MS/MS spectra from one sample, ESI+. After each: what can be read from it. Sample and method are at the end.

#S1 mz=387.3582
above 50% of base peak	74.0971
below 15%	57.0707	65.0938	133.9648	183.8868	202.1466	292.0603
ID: Ranked ion formulas (unconfirmed): C22H47N2O3+ (score 0.30, explains 50%). Low-mass fragments fit 74.0971 C4H12N+. Retention 533 s.

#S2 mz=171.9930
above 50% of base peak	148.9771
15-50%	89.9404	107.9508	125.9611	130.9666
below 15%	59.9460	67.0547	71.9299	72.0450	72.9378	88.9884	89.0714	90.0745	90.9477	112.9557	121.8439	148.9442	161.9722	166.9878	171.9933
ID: Reads as inorganic or metal-containing ion. Retention 535 s.

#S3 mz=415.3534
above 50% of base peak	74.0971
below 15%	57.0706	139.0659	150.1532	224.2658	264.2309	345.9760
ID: Ranked ion formulas (unconfirmed): C23H47N2O4+ (score 0.36, explains 36%). Low-mass fragments fit 74.0971 C4H12N+. Retention 547 s.

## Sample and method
Acquired on: Q Exactive
Run type: blank
Method: LC-MS/MS positive mode, Q Exactive
Study: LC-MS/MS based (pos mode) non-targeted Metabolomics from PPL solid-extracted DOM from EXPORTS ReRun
